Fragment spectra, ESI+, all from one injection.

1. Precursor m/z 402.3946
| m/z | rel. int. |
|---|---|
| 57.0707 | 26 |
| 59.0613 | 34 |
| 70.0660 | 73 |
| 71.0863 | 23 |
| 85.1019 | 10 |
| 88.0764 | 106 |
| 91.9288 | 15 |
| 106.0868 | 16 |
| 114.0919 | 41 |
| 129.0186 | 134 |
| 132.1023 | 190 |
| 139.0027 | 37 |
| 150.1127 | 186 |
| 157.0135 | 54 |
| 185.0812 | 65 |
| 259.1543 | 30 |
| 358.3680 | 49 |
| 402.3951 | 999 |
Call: By mass alone: 150.1127 C6H16NO3+, 106.0868 C4H12NO2+, 88.0764 C4H10NO+, 85.1019 C6H13+, 71.0863 C5H11+, 70.0660 C4H8N+, 59.0613 C2H7N2+, 57.0707 C4H9+. Often a marker: 70.0660 (proline immonium); isomers are possible. Observed at 275 s.

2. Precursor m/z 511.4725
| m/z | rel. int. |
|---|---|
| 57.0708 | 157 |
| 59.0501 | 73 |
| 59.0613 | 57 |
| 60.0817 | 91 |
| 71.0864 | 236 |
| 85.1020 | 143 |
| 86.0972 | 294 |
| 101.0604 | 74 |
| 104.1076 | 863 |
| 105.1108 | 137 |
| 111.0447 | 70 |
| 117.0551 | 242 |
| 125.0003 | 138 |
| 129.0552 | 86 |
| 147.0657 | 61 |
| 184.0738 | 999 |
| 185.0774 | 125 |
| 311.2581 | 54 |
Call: By mass alone: 117.0551 C5H9O3+, 104.1076 C5H14NO+, 86.0972 C5H12N+, 85.1020 C6H13+, 71.0864 C5H11+, 60.0817 C3H10N+, 59.0613 C2H7N2+, 59.0501 C3H7O+, 57.0708 C4H9+. Often a marker: 104.1076 (choline); isomers are possible. Observed at 274 s.

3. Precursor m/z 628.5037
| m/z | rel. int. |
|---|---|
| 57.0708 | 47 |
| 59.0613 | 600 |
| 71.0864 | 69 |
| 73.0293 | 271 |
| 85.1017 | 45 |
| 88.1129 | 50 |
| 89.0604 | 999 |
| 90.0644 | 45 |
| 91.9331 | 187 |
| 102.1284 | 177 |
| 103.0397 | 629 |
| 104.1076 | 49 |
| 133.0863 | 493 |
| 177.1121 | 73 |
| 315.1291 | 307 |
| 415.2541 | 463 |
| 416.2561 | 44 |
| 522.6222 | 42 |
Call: By mass alone: 103.0397 C4H7O3+, 102.1284 C6H16N+, 89.0604 C4H9O2+, 73.0293 C3H5O2+, 71.0864 C5H11+, 59.0613 C2H7N2+. Often a marker: 89.0604 (polyethylene glycol unit); isomers are possible. Observed at 275 s.

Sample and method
Source: Homo sapiens
Instrument: Q-Exactive
Preparation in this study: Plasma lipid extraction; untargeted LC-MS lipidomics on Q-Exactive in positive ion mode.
Method: positive mode LC-MS, Q-Exactive
Clinical group: normal control
Material: plasma
Dataset: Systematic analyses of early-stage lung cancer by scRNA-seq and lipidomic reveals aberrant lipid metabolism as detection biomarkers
